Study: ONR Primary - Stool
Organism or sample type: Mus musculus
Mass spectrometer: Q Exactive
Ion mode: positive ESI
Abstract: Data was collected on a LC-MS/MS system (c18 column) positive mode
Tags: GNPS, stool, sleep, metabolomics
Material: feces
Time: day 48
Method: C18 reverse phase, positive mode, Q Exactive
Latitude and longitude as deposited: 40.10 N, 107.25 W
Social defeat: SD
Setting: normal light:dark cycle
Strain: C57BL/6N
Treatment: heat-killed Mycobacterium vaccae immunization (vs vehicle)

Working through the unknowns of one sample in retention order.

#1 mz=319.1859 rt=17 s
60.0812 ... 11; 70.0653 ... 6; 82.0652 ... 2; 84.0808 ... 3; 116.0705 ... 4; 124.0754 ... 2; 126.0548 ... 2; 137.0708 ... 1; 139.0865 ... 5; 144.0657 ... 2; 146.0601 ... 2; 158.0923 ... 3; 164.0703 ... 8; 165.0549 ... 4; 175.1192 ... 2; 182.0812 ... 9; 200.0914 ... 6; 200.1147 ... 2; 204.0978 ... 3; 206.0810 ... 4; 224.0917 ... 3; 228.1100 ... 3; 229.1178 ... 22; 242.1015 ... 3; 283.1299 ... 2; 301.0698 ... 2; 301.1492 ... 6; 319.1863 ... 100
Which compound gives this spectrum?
Best ion formula, uncertain: C14H27N2O6+. A better scan would help confirm this.
Peak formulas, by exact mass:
m/z 319.1863 C14H27N2O6+ precursor
m/z 242.1015 C11H16NO5+ (loss of C3H11NO)
m/z 229.1178 C10H17N2O4+ (loss of C4H10O2)
m/z 228.1100 C10H16N2O4+•
m/z 224.0917 C11H14NO4+ (loss of C3H13NO2)
m/z 206.0810 C11H12NO3+
m/z 200.0914 C9H14NO4+
m/z 165.0549 C9H9O3+
m/z 164.0703 C9H10NO2+
m/z 146.0601 C9H8NO+
m/z 144.0657 C6H10NO3+
m/z 139.0865 C7H11N2O+
m/z 137.0708 C7H9N2O+
m/z 126.0548 C6H8NO2+
m/z 124.0754 C7H10NO+
m/z 116.0705 C5H10NO2+
m/z 84.0808 C5H10N+
m/z 82.0652 C5H8N+
m/z 70.0653 C4H8N+
m/z 60.0812 C3H10N+

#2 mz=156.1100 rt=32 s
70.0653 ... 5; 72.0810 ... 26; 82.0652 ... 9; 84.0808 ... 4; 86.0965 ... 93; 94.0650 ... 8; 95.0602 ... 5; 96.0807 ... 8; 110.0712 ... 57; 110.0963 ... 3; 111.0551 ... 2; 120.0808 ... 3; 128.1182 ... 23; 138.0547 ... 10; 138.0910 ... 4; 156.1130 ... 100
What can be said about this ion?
Small ions: 110.0712 C5H8N3+, 86.0965 C5H12N+, 72.0810 C4H10N+. Possible markers: 110.0712 (histidine immonium), 86.0965 (leucine or isoleucine immonium).

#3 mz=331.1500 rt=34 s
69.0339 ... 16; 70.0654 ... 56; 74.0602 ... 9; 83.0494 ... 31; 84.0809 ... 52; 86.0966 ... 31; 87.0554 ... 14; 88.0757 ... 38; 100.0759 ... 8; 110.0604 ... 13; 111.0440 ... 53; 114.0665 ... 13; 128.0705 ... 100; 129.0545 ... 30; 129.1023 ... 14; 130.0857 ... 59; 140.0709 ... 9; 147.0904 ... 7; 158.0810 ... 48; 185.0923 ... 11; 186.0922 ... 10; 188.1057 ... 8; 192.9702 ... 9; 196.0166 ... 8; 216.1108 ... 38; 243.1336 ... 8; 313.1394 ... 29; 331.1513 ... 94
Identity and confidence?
Mass differences fit H2O to 313.1394, C6H10O4 to 185.0923, C8H13NO5 to 128.0705. Tentative formulas, best first: C14H23N2O7+ 0.59. If right, neutral C14H22N2O7, [M+H]+. If C14H23N2O7+: peaks explained: 313.1394 C14H21N2O6+, 243.1336 C11H19N2O4+, 186.0922 C12H12NO+, 185.0923 C8H13N2O3+, 158.0810 C7H12NO3+, 140.0709 C7H10NO2+, 130.0857 C6H12NO2+, 129.1023 C6H13N2O+, 129.0545 C6H9O3+, 128.0705 C6H10NO2+, 111.0440 C6H7O2+, 110.0604 C6H8NO+, 100.0759 C5H10NO+, 88.0757 C4H10NO+, 87.0554 C3H7N2O+, 86.0966 C5H12N+, 84.0809 C5H10N+, 83.0494 C5H7O+, 74.0602 C3H8NO+, 70.0654 C4H8N+, 69.0339 C4H5O+.

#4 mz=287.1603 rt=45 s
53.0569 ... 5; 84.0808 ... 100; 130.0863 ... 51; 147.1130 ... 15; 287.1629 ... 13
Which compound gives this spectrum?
Best ion formula, uncertain: C13H23N2O5+.
Peak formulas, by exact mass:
m/z 287.1629 C13H23N2O5+ precursor
m/z 147.1130 C6H15N2O2+
m/z 130.0863 C6H12NO2+
m/z 84.0808 C5H10N+

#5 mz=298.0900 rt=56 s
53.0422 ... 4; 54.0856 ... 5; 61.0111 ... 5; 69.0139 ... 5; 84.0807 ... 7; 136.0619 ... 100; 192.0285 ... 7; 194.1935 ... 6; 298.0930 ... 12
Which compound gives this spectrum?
Small ions: 136.0619 C5H6N5+, 84.0807 C5H10N+. Possible markers: 136.0619 (protonated adenine).

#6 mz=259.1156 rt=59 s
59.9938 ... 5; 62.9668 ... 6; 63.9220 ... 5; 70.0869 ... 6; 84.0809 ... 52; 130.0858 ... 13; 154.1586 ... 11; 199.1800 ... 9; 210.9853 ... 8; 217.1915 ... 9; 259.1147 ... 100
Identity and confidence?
Small ions: 84.0809 C5H10N+. Possible markers: 84.0809 (lysine or pipecolate immonium).

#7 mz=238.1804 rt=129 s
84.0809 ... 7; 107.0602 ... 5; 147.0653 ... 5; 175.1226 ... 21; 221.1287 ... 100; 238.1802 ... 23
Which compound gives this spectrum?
Small ions: 84.0809 C5H10N+.

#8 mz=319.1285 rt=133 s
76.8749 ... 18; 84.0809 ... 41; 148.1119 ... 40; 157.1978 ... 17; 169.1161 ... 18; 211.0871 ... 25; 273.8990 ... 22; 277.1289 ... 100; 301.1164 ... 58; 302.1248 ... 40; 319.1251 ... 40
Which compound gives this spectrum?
Small ions: 148.1119 C10H14N+, 84.0809 C5H10N+. Possible markers: 84.0809 (lysine or pipecolate immonium).

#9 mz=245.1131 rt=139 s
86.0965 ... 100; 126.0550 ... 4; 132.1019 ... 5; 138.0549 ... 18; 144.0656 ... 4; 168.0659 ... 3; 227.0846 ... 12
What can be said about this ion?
Tentative formulas, best first: C10H17N2O5+ 0.84. If right, neutral C10H16N2O5, [M+H]+. If C10H17N2O5+: fragments: 144.0656 C6H10NO3+, 138.0549 C7H8NO2+, 132.1019 C6H14NO2+, 126.0550 C6H8NO2+, 86.0965 C5H12N+.

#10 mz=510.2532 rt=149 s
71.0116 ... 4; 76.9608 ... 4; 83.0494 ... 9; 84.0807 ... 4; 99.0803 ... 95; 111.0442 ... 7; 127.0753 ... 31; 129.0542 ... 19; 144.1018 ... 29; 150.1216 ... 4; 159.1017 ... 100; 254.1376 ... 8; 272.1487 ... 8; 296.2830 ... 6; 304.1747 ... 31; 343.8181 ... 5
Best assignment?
Best ion formula, uncertain: C21H37N5NaO8+. This ion alone may not settle the call.
Peak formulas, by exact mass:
m/z 159.1017 C8H15O3+
m/z 144.1018 C7H14NO2+
m/z 129.0542 C6H9O3+
m/z 127.0753 C7H11O2+
m/z 111.0442 C6H7O2+
m/z 99.0803 C6H11O+
m/z 83.0494 C5H7O+

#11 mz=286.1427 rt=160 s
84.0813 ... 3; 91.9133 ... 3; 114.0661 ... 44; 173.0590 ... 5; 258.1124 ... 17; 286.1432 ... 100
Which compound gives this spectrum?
Mass differences fit C2H4 to 258.1124. Small ions: 114.0661 C4H8N3O+, 84.0813 C5H10N+.

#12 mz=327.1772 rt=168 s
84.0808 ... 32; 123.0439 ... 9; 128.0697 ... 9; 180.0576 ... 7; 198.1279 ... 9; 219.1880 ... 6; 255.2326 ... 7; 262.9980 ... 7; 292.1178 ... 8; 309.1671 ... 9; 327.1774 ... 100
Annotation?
Mass differences fit H2O to 309.1671. Small ions: 123.0439 C7H7O2+, 84.0808 C5H10N+. Possible markers: 84.0808 (lysine or pipecolate immonium).

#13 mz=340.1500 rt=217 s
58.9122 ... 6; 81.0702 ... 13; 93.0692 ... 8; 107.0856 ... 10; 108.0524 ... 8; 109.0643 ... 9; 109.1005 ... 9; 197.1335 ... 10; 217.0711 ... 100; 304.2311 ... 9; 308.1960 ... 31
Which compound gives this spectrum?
Small ions: 109.1005 C8H13+, 107.0856 C8H11+, 93.0692 C7H9+, 81.0702 C6H9+.

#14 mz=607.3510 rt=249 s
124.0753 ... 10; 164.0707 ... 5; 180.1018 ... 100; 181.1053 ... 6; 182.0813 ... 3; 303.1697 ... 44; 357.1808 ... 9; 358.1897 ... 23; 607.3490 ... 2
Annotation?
Tentative formulas, best first: C39H47N2O4+ 0.09.

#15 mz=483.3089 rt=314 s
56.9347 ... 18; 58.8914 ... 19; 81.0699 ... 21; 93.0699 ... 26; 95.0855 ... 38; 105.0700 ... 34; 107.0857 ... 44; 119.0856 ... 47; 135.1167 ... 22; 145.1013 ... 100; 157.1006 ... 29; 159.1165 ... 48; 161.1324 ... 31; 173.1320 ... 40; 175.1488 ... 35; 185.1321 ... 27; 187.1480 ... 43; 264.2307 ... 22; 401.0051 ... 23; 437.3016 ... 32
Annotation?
Best ion formula, uncertain: C30H43O5+. This spectrum alone may not be enough to confirm it.
Peak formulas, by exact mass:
m/z 187.1480 C14H19+
m/z 185.1321 C14H17+
m/z 175.1488 C13H19+
m/z 173.1320 C13H17+
m/z 161.1324 C12H17+
m/z 159.1165 C12H15+
m/z 157.1006 C12H13+
m/z 145.1013 C11H13+
m/z 135.1167 C10H15+
m/z 119.0856 C9H11+
m/z 107.0857 C8H11+
m/z 105.0700 C8H9+
m/z 95.0855 C7H11+
m/z 93.0699 C7H9+
m/z 81.0699 C6H9+

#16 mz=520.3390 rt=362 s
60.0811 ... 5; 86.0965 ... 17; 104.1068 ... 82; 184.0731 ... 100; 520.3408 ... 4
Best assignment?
Tentatively the lipid LPC 18:2 (C26H50NO7P, [M+H]+).
Peak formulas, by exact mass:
m/z 520.3408 C26H51NO7P+ precursor
m/z 184.0731 C5H15NO4P+
m/z 104.1068 C5H14NO+
m/z 86.0965 C5H12N+
m/z 60.0811 C3H10N+

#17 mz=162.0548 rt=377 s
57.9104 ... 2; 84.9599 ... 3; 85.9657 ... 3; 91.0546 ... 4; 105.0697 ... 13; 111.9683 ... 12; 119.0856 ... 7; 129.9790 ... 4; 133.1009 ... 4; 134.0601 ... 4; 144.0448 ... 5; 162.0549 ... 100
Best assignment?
C9H8NO2+; most likely C9H7NO2 as [M+H]+. No structure assigned.

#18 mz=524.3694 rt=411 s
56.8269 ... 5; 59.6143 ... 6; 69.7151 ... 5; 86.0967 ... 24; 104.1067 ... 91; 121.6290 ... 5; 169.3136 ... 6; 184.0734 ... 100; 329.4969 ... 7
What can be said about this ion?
Composition C26H55NO7P+; not identified further. Class: Glycerophospholipids.
Peak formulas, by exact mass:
m/z 184.0734 C5H15NO4P+
m/z 104.1067 C5H14NO+
m/z 86.0967 C5H12N+

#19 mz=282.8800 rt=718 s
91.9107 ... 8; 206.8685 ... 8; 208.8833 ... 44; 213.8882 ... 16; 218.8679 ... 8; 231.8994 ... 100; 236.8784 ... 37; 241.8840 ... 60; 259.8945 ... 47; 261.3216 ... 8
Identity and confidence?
Likely inorganic or metal-containing ion.
